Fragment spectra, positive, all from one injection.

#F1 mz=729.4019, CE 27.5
very strong	729.4021 [C35H62NaO14+ precursor]
medium	61.0292 [C2H5O2+]	71.0498 [C4H7O+]	485.2349 [C22H38NaO10+]
weak	67.0550 [C5H7+]	69.0342 [C4H5O+]	73.0291 [C3H5O2+]	85.0287 [C4H5O2+]	91.0547 [C7H7+]	97.0288 [C5H5O2+]
Interpretation: C35H62NaO14+; most likely C35H62O14 as [M+Na]+. No structure assigned. Estimated probability 0.81.

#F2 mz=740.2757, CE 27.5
very strong	107.0494 [C7H7O+]
Interpretation: Tentative composition C34H46NO17+. Estimated probability 0.62.

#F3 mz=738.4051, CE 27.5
very strong	85.0290 [C4H5O2+]	119.0857 [C9H11+]	161.1324 [C12H17+]	187.1479 [C14H19+]	391.2989 [C28H39O+]	393.3147 [C28H41O+]
strong	105.0702 [C8H9+]	127.0390 [C6H7O3+]	189.1274 [C13H17O+]	191.1792 [C14H23+]
Interpretation: C38H60NO13+; most likely C38H56O13 as [M+NH4]+. No structure assigned. Estimated probability 0.74.

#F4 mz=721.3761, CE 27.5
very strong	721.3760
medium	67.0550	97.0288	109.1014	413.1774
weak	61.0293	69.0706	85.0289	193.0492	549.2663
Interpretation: Fragments with one fitting formula: 109.1014 C8H13+, 97.0288 C5H5O2+, 85.0289 C4H5O2+.

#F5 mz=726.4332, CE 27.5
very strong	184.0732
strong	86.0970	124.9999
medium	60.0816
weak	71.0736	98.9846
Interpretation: Formula candidates: C38H65NO10P+ (81% of fragment height); C43H61NNaO7+ (81% of fragment height). If right, neutral C38H64NO10P, [M+H]+. Assuming C38H65NO10P+: fragment formulas: 184.0732 C5H15NO4P+, 124.9999 C2H6O4P+, 86.0970 C5H12N+, 60.0816 C3H10N+.

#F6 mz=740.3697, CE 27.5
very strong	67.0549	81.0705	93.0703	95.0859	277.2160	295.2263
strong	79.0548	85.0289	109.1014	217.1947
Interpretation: Fragments with one fitting formula: 109.1014 C8H13+, 95.0859 C7H11+, 93.0703 C7H9+, 85.0289 C4H5O2+, 81.0705 C6H9+, 79.0548 C6H7+.

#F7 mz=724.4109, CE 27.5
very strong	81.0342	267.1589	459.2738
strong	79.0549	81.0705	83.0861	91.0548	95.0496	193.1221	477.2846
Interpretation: Fragments with one fitting formula: 95.0496 C6H7O+, 91.0548 C7H7+, 83.0861 C6H11+, 81.0705 C6H9+, 79.0549 C6H7+.

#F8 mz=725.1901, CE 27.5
very strong	365.0843 [C15H18NaO9+]	383.0947 [C15H20NaO10+]
strong	185.0422 [C6H10NaO5+]
medium	203.0318 [C9H8NaO4+]	221.0426 [C9H10NaO5+]	366.0900
weak	59.8983	97.9847	284.3499	318.3727
Interpretation: C30H38NaO19+; most likely C30H38O19 as [M+Na]+. No structure assigned. Class: Tannins. Estimated probability 0.85.

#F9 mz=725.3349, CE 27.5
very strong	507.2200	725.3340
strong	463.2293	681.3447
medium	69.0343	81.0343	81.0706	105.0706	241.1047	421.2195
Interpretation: Mass differences fit CO2 to 681.3447.

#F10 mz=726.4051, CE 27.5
very strong	83.0497 [C5H7O+]	101.0600 [C5H9O2+]	117.0700 [C9H9+]	131.0854 [C10H11+]	145.1010 [C11H13+]	173.0959 [C12H13O+]	213.1272 [C15H17O+]	231.1377 [C15H19O2+]
strong	105.0702 [C8H9+]	143.0854 [C11H11+]
Interpretation: Tentative composition C37H60NO13+. Estimated probability 0.77.

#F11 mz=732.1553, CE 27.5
very strong	139.0388 [C7H7O3+]	181.0493 [C9H9O4+]
strong	111.0443 [C6H7O2+]	135.0440 [C8H7O2+]	163.0389 [C9H7O3+]
medium	65.0393 [C5H5+]	91.0547 [C7H7+]	93.0340 [C6H5O+]	107.0494 [C7H7O+]
weak	137.0596
Interpretation: C36H30NO16+; most likely C36H26O16 as [M+NH4]+. No structure assigned. Estimated probability 0.74.
Candidates for C36H26O16 [M+NH4]+, with the chance of each: O=C(OC(Cc1ccc(O)c(O)c1)C(=O)O)c1cc2ccc(O)c3c2c(c1C(=O)OC(Cc1ccc(O)c(O)c1)C(=O)O)-c1cc(O)c(O)cc1O3: 0.35; O=C(OC(Cc1ccc(O)c(O)c1)C(=O)O)c1cc2ccc(O)c3c2c(c1C(=O)OC(Cc1ccc(O)c(O)c1)C(=O)O)-c1ccc(O)c(O)c1O3: 0.16; not listed: 0.49

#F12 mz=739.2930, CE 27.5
very strong	297.1459 [C17H22NaO3+]	666.2639 [C34H43NaO12+•]	739.2920 [C37H48NaO14+ precursor]
medium	298.1507	391.1004 [C17H20NaO9+]	409.1088	667.2690
weak	202.0601	246.0498	651.2408 [C33H40NaO12+]
Interpretation: Tentative composition C37H48NaO14+. Estimated probability 0.58.

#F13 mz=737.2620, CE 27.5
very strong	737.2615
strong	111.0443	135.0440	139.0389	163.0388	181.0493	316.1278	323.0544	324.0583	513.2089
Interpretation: Fragments with one fitting formula: 139.0389 C7H7O3+, 111.0443 C6H7O2+.

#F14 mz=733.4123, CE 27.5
very strong	733.4122 [C38H62NaO12+ precursor]
medium	439.1945 [C20H32NaO9+]	535.2881 [C27H44NaO9+]
weak	61.0292 [C2H5O2+]	67.0550 [C5H7+]	79.0549 [C6H7+]	81.0705 [C6H9+]	93.0703 [C7H9+]	97.0289 [C5H5O2+]	243.0843 [C9H16NaO6+]
Interpretation: C38H62NaO12+; most likely C38H62O12 as [M+Na]+. No structure assigned. Estimated probability 0.83.

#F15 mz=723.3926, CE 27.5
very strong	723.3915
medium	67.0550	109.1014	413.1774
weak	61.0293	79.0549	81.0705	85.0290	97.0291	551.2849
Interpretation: Fragments with one fitting formula: 109.1014 C8H13+, 85.0290 C4H5O2+, 81.0705 C6H9+.

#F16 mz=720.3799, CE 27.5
very strong	145.1012 [C11H13+]	159.1168 [C12H15+]	201.1637 [C15H21+]	219.1742 [C15H23O+]
strong	85.0290 [C4H5O2+]	105.0702 [C8H9+]	107.0859 [C8H11+]	119.0857 [C9H11+]	161.1325 [C12H17+]	203.1793 [C15H23+]
Interpretation: Tentative composition C34H58NO15+. Estimated probability 0.60.

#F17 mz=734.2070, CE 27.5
very strong	123.0442 [C7H7O2+]	165.0547 [C9H9O3+]	337.0702 [C19H13O6+]
strong	95.0496 [C6H7O+]	119.0493 [C8H7O+]	147.0440 [C9H7O2+]	309.0755 [C18H13O5+]
medium	249.0546 [C16H9O3+]	277.0496 [C17H9O4+]	327.0862 [C18H15O6+]
Interpretation: Tentatively Cc1cc(CC(OC(=O)C2c3c(C=CC(=O)OC(Cc4ccc(O)c(O)c4)C(=O)O)ccc(O)c3OC2c2ccc(O)c(O)c2)C(=O)O)ccc1O or a related isomer (C37H32O15, [M+NH4]+). Class: 2-arylbenzofuran flavonoids. Estimated probability 0.51.

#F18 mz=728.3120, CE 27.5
very strong	213.0909 [C14H13O2+]	283.1689 [C19H23O2+]	301.1796 [C19H25O3+]
strong	85.0290 [C4H5O2+]	105.0186 [C3H5O4+]	127.0390 [C6H7O3+]
medium	69.0342 [C4H5O+]	87.0082 [C3H3O3+]	97.0289 [C5H5O2+]	265.1587 [C19H21O+]
Interpretation: Tentative composition C34H50NO16+. Estimated probability 0.63.

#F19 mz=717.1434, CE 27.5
very strong	221.0595 [C15H9O2+]	249.0546 [C16H9O3+]	267.0650 [C16H11O4+]	285.0753 [C16H13O5+]	295.0597 [C17H11O5+]	323.0547 [C18H11O6+]
strong	123.0442 [C7H7O2+]	139.0389 [C7H7O3+]	277.0494 [C17H9O4+]	313.0702 [C17H13O6+]
Interpretation: Tentative composition C36H29O16+. Estimated probability 0.75.

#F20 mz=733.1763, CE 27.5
very strong	139.0389 [C7H7O3+]	337.0703 [C19H13O6+]
strong	111.0444 [C6H7O2+]	135.0441 [C8H7O2+]	181.0494 [C9H9O4+]	277.0493 [C17H9O4+]	309.0754 [C18H13O5+]
medium	163.0389 [C9H7O3+]	249.0545 [C16H9O3+]	294.0520 [C17H10O5+•]
Interpretation: Tentatively COc1cc(C2Oc3c(O)ccc(C=CC(=O)OC(Cc4ccc(O)c(O)c4)C(=O)O)c3C2C(=O)OC(Cc2ccc(O)c(O)c2)C(=O)O)ccc1O or a related isomer (C37H32O16, [M+H]+). Estimated probability 0.51.
Candidates for C37H32O16 [M+H]+, with the chance of each: COc1cc(C2Oc3c(O)ccc(C=CC(=O)OC(Cc4ccc(O)c(O)c4)C(=O)O)c3C2C(=O)OC(Cc2ccc(O)c(O)c2)C(=O)O)ccc1O: 0.19; COc1ccc(C=CC(=O)OC(Cc2ccc(O)c(O)c2)C(=O)O)c2c1OC(c1ccc(O)c(O)c1)C2C(=O)OC(Cc1ccc(O)c(O)c1)C(=O)O: 0.09; COc1ccc(C2Oc3c(O)ccc(C=CC(=O)OC(Cc4ccc(O)c(O)c4)C(=O)O)c3C2C(=O)OC(Cc2ccc(O)c(O)c2)C(=O)O)cc1O (in silico): 0.05; not listed: 0.67

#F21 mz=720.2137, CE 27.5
very strong	181.0494 [C9H9O4+]
medium	163.0389 [C9H7O3+]	199.0599 [C9H11O5+]	343.1024 [C15H19O9+]
weak	65.0393	81.0341	135.0441 [C8H7O2+]	140.0469	171.0651 [C8H11O4+]	325.0919 [C15H17O8+]
Interpretation: C33H38NO17+; most likely C33H34O17 as [M+NH4]+. No structure assigned. Estimated probability 0.82.

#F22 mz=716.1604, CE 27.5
very strong	163.0389 [C9H7O3+]
strong	135.0441 [C8H7O2+]
medium	89.0391 [C7H5+]	117.0337 [C8H5O+]	145.0284 [C9H5O2+]	178.0498 [C9H8NO3+]	285.0626	392.0972 [C18H18NO9+]	554.1285 [C27H24NO12+]
weak	107.0494 [C7H7O+]
Interpretation: C36H30NO15+; most likely C36H29NO15 as [M+H]+. No structure assigned. Estimated probability 0.84.

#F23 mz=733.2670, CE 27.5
very strong	733.2667 [C34H46NaO16+ precursor]
medium	141.0521 [C5H10NaO3+]	153.0157 [C5H6NaO4+]	227.0519 [C8H12NaO6+]	243.0472 [C8H12NaO7+]	271.0417	322.1536 [C19H23NaO3+•]	389.1054 [C14H22NaO11+]	689.2782 [C33H46NaO14+]
weak	433.0943
Interpretation: Tentative composition C34H46NaO16+. Estimated probability 0.90.

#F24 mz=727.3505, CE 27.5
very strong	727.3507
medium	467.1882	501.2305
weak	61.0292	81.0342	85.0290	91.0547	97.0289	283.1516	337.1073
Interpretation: Fragments with one fitting formula: 97.0289 C5H5O2+, 91.0547 C7H7+, 85.0290 C4H5O2+.

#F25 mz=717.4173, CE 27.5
very strong	717.4173 [C38H62NaO11+ precursor]
medium	61.0293 [C2H5O2+]	67.0549 [C5H7+]	73.0291 [C3H5O2+]	79.0551 [C6H7+]	81.0706 [C6H9+]	85.0291 [C4H5O2+]	93.0703 [C7H9+]	97.0288 [C5H5O2+]	519.2917
Interpretation: C38H62NaO11+; most likely C38H62O11 as [M+Na]+. No structure assigned. Estimated probability 0.75.

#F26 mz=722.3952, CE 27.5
very strong	475.2686
strong	81.0341 [C5H5O+]	267.1589 [C15H23O4+]	283.1538 [C15H23O5+]	457.2580
medium	79.0549 [C6H7+]	81.0705 [C6H9+]	93.0704 [C7H9+]	95.0495 [C6H7O+]	383.2215 [C24H31O4+]
Interpretation: Tentative composition C34H60NO15+. Estimated probability 0.63.

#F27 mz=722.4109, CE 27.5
very strong	85.0290 [C4H5O2+]	161.1324 [C12H17+]	393.3148 [C28H41O+]
strong	81.0341 [C5H5O+]	97.0288 [C5H5O2+]	105.0186 [C3H5O4+]	109.0287 [C6H5O2+]	119.0857 [C9H11+]	127.0390 [C6H7O3+]	191.1792 [C14H23+]
Interpretation: Tentative composition C38H60NO12+. Estimated probability 0.84.

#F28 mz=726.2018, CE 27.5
very strong	139.0388 [C7H7O3+]	181.0493 [C9H9O4+]
strong	111.0443 [C6H7O2+]	135.0440 [C8H7O2+]
medium	93.0340 [C6H5O+]	107.0495 [C7H7O+]	163.0387 [C9H7O3+]	195.0804 [C14H11O+]	213.0909 [C14H13O2+]	285.0752 [C16H13O5+]
Interpretation: Tentative composition C35H36NO16+. Estimated probability 0.83.

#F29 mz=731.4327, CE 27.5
very strong	731.4326 [C39H64NaO11+ precursor]
medium	61.0292 [C2H5O2+]	67.0550 [C5H7+]	81.0704 [C6H9+]	453.2089 [C21H34NaO9+]
weak	73.0290 [C3H5O2+]	85.0290 [C4H5O2+]	93.0703 [C7H9+]	97.0289 [C5H5O2+]	519.2922 [C27H44NaO8+]
Interpretation: C39H64NaO11+; most likely C39H64O11 as [M+Na]+. No structure assigned. Estimated probability 0.80.

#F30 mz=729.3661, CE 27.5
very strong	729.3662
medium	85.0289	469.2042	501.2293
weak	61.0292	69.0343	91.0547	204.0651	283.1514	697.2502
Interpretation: Fragments with one fitting formula: 91.0547 C7H7+, 85.0289 C4H5O2+.

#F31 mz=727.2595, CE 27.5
very strong	207.0651 [C11H11O4+]
strong	91.0547 [C7H7+]	119.0494 [C8H7O+]	147.0440 [C9H7O2+]	175.0389 [C10H7O3+]
medium	69.0965	137.0596 [C8H9O2+]	151.0390 [C8H7O3+]	167.0704 [C9H11O3+]	351.1076 [C17H19O8+]
Interpretation: Tentative composition C37H43O15+. Estimated probability 0.75.

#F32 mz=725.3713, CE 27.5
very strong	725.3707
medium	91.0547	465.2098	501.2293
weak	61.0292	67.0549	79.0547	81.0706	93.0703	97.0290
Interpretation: Fragments with one fitting formula: 97.0290 C5H5O2+, 93.0703 C7H9+, 91.0547 C7H7+, 79.0547 C6H7+. Formula candidates: C41H57O9S+ (76% of fragment height).

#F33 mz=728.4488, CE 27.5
very strong	184.0732 [C5H15NO4P+]
strong	86.0970 [C5H12N+]	124.9999 [C2H6O4P+]
medium	60.0816 [C3H10N+]
weak	71.0737	98.9846	728.4522 [C38H67NO10P+ precursor]
Interpretation: Tentatively the lipid PS 32:4 (C38H66NO10P, [M+H]+). Estimated probability 0.67.

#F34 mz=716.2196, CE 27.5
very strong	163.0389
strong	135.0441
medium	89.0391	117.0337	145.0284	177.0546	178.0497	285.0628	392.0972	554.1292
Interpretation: Fragments with one fitting formula: 89.0391 C7H5+. Formula candidates: C34H38NO16+ (93% of fragment height).
